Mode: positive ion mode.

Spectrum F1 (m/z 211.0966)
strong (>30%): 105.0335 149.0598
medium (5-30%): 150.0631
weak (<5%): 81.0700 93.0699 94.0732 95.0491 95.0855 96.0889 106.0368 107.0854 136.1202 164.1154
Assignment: Fragments: 149.0598 C9H9O2+, 105.0335 C7H5O+. Tentatively 2-(2-Hydroxyethoxy)ethyl benzoate, O=C(OCCOCCO)c1ccccc1 or a related isomer (C11H14O4, [M+H]+). Estimated probability 0.52. It comes off at 2.7 min.
Candidates for C11H14O4 [M+H]+, with the chance of each: 2-(2-Hydroxyethoxy)ethyl benzoate, O=C(OCCOCCO)c1ccccc1 0.44; other 0.56

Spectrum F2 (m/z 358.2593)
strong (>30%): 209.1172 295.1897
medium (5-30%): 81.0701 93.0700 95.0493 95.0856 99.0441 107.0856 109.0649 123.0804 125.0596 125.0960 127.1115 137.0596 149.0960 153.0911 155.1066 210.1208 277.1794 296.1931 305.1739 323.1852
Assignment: Likely formula C19H32O5 ([M+NH4]+, ion C19H36NO5+). A better scan would help confirm this. Estimated probability 0.81. It comes off at 2.7 min.

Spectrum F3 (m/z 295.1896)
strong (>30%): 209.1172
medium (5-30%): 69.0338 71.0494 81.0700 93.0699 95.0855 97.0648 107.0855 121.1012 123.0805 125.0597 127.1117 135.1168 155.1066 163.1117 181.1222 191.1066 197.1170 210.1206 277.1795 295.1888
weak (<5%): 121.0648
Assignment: Likely formula C17H26O4 ([M+H]+, ion C17H27O4+). Estimated probability 0.87. It comes off at 2.8 min.

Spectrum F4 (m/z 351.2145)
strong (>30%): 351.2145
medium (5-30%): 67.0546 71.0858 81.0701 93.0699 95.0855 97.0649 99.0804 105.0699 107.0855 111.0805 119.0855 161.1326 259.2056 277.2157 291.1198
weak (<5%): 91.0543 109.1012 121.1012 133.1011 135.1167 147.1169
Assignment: Precursor loses C2H2O3 to 277.2157. Tentative composition C20H31O5+. A better scan would help confirm this. Estimated probability 0.75. It comes off at 2.8 min.

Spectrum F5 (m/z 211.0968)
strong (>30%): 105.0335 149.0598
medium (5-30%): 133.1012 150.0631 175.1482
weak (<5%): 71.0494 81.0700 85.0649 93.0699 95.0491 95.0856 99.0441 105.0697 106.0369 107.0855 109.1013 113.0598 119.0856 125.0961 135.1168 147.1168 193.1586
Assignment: Tentatively 2-(2-Hydroxyethoxy)ethyl benzoate, O=C(OCCOCCO)c1ccccc1 or a related isomer (C11H14O4, [M+H]+). Estimated probability 0.52. It comes off at 3.1 min.
Candidates for C11H14O4 [M+H]+, with the chance of each: 2-(2-Hydroxyethoxy)ethyl benzoate, O=C(OCCOCCO)c1ccccc1 0.43; other 0.57

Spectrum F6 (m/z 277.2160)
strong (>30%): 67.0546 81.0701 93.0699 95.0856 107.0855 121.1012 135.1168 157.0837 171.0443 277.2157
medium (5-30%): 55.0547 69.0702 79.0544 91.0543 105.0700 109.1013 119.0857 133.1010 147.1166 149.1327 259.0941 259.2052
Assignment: Precursor loses H2O to 259.2052. Assigned ions: 121.1012 C9H13+, 95.0856 C7H11+, 93.0699 C7H9+. Composition C18H29O2+; not identified further. Estimated probability 1.00. It comes off at 3.1 min.

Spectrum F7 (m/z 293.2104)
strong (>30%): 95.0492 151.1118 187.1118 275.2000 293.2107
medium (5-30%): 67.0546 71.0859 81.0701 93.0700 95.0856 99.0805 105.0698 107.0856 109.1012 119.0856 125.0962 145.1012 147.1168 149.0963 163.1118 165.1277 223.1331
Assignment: Precursor loses H2O to 275.2000. Composition C18H29O3+; not identified further. Estimated probability 1.00. It comes off at 3.2 min.

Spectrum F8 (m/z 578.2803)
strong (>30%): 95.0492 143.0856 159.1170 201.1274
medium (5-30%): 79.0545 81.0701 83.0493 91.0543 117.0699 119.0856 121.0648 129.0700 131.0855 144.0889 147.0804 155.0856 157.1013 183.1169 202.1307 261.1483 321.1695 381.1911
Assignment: Peaks explained: 201.1274 C14H17O+, 143.0856 C11H11+. Likely formula C26H40O13 ([M+NH4]+, ion C26H44NO13+). Estimated probability 0.88. It comes off at 3.2 min.

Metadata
Sample origin: Homo sapiens
Instrument: Q Exactive
Material: oral cavity swab
Time: day 1
Method: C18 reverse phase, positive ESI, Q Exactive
Extract: ethanol-water (9:1)
Repository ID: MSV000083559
